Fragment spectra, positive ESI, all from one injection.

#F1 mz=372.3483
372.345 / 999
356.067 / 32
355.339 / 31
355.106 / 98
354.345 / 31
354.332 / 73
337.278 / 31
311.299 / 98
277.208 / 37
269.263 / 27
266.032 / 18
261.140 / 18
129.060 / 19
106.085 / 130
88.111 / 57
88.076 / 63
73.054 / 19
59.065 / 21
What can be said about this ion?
Likely formula C22H45NO3 ([M+H]+, ion C22H46NO3+). Observed at 3.1 min.

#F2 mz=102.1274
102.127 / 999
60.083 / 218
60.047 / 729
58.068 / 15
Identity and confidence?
Tentative composition C6H16N+. Observed at 3.1 min.

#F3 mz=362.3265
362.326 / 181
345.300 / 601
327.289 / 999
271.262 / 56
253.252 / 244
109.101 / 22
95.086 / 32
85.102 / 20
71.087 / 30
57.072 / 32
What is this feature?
Likely the lipid MG 17:0 (C20H40O4, [M+NH4]+). (p = 0.83). Observed at 3.2 min.
Assigned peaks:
253.252 = C17H33O+
271.262 = C17H35O2+ loss of C3H9NO2
327.289 = C20H39O3+ loss of H2O + NH3
345.300 = C20H41O4+ loss of NH3
362.326 = C20H44NO4+ (precursor)

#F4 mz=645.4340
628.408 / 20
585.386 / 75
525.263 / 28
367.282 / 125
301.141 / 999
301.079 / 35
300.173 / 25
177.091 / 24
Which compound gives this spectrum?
Candidate ion formulas, none certain: C33H61N2O10+, score 0.21. Observed at 3.2 min.

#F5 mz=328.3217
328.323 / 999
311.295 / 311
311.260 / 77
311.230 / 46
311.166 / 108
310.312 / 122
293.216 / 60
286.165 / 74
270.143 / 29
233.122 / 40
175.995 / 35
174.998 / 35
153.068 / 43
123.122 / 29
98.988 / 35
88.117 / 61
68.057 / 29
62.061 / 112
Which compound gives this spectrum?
Ion formula C20H42NO2+; adduct and structure open. Observed at 3.3 min.

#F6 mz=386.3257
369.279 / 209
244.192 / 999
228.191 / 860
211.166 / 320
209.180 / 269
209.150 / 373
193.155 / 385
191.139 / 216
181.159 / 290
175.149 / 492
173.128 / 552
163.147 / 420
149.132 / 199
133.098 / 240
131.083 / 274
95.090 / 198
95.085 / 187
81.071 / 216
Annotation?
Ion formula C22H44NO4+; adduct and structure open. A better scan would help confirm this. Observed at 3.3 min.

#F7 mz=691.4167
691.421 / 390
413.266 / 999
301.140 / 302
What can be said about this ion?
Tentative composition C40H60NaO8+. A better scan would help confirm this. (p = 0.90). Observed at 3.3 min.
Assigned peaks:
301.140 = C16H22NaO4+
691.421 = C40H60NaO8+ (precursor)

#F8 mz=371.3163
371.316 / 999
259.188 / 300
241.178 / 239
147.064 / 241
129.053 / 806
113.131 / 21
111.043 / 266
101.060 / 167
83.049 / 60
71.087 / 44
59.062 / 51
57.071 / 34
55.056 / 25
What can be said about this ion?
Ion formula C22H43O4+; adduct and structure open. A better scan would help confirm this. Observed at 3.4 min.

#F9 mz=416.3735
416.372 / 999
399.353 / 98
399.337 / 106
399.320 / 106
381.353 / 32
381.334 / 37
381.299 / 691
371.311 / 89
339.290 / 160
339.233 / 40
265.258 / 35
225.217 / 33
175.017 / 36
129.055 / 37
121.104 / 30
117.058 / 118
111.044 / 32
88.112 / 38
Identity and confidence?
Ion formula C24H50NO4+; adduct and structure open. A better scan would help confirm this. Observed at 3.4 min.

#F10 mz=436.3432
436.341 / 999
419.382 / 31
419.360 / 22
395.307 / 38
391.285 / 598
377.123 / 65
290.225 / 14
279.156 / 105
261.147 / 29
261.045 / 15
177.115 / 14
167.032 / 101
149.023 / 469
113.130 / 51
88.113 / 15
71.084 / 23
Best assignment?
Tentative composition C26H46NO4+. The call may need more than this one scan. (p = 0.69). Observed at 3.4 min.
Possible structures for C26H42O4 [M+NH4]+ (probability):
Diisononyl phthalate, CC(C)CCCCCCOC(=O)c1ccccc1C(=O)OCCCCCCC(C)C 25%
Dinonyl phthalate, CCCCCCCCCOC(=O)c1ccccc1C(=O)OCCCCCCCCC 11%
Octyl decyl phthalate, CCCCCCCCCCOC(=O)c1ccccc1C(=O)OCCCCCCCC 8%
bis(3,5,5-trimethylhexyl) benzene-1,4-dicarboxylate, CC(CCOC(=O)c1ccc(C(=O)OCCC(C)CC(C)(C)C)cc1)CC(C)(C)C 3%
none of these 53%
Assigned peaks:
149.023 = C8H5O3+
391.285 = C24H39O4+ loss of C2H7N
436.341 = C26H46NO4+ (precursor)

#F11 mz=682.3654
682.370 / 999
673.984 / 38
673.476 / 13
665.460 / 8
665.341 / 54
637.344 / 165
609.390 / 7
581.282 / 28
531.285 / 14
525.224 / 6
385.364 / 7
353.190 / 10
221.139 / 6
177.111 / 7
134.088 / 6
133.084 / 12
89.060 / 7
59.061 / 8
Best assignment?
Mass differences fit CH3NO to 637.344. Small ions: 59.061 C2H7N2+. Observed at 3.4 min.

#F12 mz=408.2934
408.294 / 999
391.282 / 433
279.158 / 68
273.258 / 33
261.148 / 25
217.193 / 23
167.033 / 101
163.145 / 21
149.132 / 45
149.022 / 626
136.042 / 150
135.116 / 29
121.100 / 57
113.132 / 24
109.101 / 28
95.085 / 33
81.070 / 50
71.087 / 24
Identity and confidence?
Tentative composition C24H42NO2S+. A better scan would help confirm this. Some main peaks are unassigned, so the spectrum may be mixed. Observed at 3.4 min.

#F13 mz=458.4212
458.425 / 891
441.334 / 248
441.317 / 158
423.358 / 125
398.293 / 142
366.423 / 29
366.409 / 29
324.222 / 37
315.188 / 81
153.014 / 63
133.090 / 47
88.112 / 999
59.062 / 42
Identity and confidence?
Small ions: 88.112 C5H14N+. Candidate ion formulas, none certain: C27H56NO4+, score 0.28. Observed at 3.4 min.

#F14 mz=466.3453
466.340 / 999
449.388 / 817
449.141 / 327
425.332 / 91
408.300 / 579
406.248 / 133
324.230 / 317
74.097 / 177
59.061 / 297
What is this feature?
Small ions: 74.097 C4H12N+, 59.061 C2H7N2+. Observed at 3.4 min.

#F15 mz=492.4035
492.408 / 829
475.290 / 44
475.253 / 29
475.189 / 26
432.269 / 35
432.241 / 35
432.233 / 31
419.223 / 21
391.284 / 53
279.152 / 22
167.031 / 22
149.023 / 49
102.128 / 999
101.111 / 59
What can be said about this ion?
Tentative composition C30H54NO4+. A better scan would help confirm this. (p = 0.67). Observed at 3.4 min.
Assigned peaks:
102.128 = C6H16N+
149.023 = C8H5O3+
391.284 = C24H39O4+
492.408 = C30H54NO4+ (precursor)

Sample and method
Organism: Homo sapiens
Sample: genotype: non-targeting shRNA control; strain: HuH-7 Lok; medium: delipidated serum DMEM; material: cultured hepatoma cells; method: positive mode QTOF lipidomics; time: 24 h; treatment: oleic acid 200 uM
Title: Metabolomics Workbench ST000678 - GNPS - Functional genomics study on Non Alcoholic fatty liver disease (NAFLD)
MassIVE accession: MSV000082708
